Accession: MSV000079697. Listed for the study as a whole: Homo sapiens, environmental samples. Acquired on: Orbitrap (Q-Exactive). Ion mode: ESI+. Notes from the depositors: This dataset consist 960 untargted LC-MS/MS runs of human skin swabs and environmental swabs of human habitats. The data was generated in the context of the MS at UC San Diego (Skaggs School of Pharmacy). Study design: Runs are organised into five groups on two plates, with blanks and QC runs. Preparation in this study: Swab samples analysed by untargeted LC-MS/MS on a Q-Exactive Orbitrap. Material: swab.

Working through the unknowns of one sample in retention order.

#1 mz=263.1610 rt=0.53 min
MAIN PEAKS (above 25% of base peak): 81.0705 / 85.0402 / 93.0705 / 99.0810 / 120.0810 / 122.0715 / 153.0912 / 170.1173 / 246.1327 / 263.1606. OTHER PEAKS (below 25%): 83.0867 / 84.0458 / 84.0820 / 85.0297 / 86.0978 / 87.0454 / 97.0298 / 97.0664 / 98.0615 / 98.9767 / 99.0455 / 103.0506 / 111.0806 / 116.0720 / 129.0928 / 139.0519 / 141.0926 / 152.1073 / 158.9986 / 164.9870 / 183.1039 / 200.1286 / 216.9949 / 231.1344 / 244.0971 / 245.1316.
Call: Precursor loses CH4O to 231.1344. Candidate ion formulas, none certain: C11H23N2O5+ (score 0.66, explains 71%). Assuming C11H23N2O5+: assigned ions: 246.1327 C11H20NO5+, 231.1344 C10H19N2O4+, 200.1286 C10H18NO3+, 170.1173 C9H16NO2+, 153.0912 C9H13O2+, 152.1073 C9H14NO+, 120.0810 C8H10N+, 111.0806 C7H11O+, 103.0506 C3H7N2O2+, 99.0810 C6H11O+, 93.0705 C7H9+, 85.0402 C3H5N2O+, 81.0705 C6H9+.

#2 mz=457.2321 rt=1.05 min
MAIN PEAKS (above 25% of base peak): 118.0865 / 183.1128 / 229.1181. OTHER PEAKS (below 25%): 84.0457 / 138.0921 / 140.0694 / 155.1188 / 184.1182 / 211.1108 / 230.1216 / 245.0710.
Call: Ion formula probably C20H33N4O8+. Class: Carboxylic acids and derivatives. Confidence 0.79.
Fragment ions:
245.0710 C16H9N2O+
229.1181 C10H17N2O4+
183.1128 C9H15N2O2+
118.0865 C5H12NO2+

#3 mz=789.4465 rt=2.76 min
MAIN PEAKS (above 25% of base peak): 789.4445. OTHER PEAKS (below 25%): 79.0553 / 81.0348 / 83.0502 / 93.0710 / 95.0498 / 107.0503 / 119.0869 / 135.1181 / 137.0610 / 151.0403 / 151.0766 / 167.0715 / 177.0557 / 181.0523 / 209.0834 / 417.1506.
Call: Ion formula probably C34H70NaO18+. Another ion of the same compound would help confirm this.
